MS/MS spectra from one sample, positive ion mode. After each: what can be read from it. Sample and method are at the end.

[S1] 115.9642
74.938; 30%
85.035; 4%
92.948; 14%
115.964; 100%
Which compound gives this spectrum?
Likely inorganic or metal-containing ion. This scan alone may not settle the call. Observed at 791 s.

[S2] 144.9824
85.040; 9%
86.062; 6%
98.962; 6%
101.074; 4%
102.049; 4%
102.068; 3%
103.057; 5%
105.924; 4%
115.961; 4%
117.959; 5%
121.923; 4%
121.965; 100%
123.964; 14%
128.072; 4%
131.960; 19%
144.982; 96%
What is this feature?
Likely inorganic or metal-containing ion. This scan alone may not settle the call. Observed at 791 s.

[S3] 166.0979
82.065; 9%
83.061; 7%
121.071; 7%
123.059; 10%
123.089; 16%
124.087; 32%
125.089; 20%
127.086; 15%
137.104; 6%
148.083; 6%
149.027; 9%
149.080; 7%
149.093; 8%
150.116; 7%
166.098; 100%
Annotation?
Composition C8H12N3O+; not identified further. This scan alone may not settle the call. Observed at 793 s.

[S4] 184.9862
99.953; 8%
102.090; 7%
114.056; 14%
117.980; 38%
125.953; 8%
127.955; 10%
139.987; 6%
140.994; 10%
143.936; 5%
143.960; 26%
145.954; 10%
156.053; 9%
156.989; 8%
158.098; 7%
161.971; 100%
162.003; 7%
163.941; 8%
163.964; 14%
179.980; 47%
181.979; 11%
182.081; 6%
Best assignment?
Likely inorganic or metal-containing ion. Observed at 803 s.

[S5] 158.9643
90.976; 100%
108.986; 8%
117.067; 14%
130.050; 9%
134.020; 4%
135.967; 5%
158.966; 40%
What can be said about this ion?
Likely inorganic or metal-containing ion. Observed at 805 s.

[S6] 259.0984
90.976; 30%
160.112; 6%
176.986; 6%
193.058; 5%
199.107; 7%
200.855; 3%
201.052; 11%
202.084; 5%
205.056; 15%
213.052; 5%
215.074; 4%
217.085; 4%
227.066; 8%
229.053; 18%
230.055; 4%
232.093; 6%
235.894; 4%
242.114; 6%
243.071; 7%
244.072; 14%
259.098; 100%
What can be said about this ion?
Tentative composition C15H15O4+. This scan alone may not settle the call. Observed at 814 s.

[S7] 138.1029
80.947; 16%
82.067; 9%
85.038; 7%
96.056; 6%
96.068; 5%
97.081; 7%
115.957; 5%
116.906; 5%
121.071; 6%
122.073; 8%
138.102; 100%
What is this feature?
C7H12N3+; most likely C7H11N3 as [M+H]+. No structure assigned. Observed at 818 s.

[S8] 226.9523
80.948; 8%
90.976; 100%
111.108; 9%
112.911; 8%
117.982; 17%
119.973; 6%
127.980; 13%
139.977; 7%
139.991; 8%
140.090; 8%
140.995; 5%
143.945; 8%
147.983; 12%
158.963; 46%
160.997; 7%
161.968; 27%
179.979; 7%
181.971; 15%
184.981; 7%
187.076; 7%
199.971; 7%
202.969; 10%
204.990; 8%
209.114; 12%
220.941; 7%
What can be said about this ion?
Likely inorganic or metal-containing ion. This scan alone may not settle the call. Observed at 822 s.

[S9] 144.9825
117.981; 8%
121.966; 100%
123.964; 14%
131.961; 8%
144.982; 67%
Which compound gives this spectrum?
Likely inorganic or metal-containing ion. Observed at 824 s.

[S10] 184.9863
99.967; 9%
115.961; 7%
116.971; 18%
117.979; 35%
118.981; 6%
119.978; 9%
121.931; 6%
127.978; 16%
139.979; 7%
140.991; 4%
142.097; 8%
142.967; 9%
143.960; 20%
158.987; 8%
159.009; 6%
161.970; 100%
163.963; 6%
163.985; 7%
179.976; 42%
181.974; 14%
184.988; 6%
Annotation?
Likely inorganic or metal-containing ion. Observed at 834 s.

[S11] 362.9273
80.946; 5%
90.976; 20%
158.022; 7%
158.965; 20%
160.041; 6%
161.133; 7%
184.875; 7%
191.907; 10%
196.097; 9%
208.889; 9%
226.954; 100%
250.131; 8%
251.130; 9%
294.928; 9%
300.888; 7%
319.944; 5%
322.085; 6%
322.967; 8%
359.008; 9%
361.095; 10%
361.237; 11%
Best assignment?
Likely inorganic or metal-containing ion. This scan alone may not settle the call. Observed at 839 s.

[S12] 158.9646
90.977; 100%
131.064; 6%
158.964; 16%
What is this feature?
Probably not a sample metabolite as such: salt cluster ion, C2H2O4Na3+. This scan alone may not settle the call. Observed at 843 s.

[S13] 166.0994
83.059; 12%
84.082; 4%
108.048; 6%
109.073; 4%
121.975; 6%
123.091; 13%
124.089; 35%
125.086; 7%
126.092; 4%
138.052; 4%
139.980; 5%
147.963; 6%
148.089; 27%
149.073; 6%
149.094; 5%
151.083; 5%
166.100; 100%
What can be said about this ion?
Mass differences fit NH3 to 149.073, H2O to 148.089, C2H2O to 124.089. Small ions: 84.082 C5H10N+. No confident formula. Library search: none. Observed at 844 s.

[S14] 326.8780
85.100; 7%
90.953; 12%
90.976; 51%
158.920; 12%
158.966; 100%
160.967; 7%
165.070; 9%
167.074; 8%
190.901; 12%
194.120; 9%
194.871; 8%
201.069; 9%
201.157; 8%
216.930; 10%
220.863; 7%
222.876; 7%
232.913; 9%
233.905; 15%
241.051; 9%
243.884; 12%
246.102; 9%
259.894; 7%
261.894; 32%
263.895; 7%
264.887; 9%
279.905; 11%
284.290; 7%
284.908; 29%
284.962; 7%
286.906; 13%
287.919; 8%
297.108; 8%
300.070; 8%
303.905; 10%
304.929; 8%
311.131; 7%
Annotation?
Likely inorganic or metal-containing ion. This scan alone may not settle the call. Observed at 846 s.

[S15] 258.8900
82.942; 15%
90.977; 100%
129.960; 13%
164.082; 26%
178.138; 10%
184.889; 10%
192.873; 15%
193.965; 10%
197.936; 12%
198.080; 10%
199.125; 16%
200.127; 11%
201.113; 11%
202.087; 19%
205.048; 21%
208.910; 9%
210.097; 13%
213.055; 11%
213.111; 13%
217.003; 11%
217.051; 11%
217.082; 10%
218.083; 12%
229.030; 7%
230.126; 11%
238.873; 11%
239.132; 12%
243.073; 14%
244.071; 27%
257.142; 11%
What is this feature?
Probably not a sample metabolite as such: salt cluster ion, CH5O4Cl2Na3K+. This scan alone may not settle the call. Observed at 846 s.

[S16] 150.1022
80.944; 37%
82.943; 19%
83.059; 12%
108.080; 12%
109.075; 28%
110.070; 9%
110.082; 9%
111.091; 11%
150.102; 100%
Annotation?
Composition C8H12N3+; not identified further. This scan alone may not settle the call. Observed at 848 s.

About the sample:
Organism or sample type: Citrus sinensis
Instrument: maXis 4G
Preparation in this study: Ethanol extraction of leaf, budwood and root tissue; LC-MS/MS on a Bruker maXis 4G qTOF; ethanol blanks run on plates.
Strain: Hamlin scion
Genotype: rootstock Swingle
Health: Sick
Disease rating: 5
Setting: orchard grove
Extract: ethanol
Material: Budwood
Study: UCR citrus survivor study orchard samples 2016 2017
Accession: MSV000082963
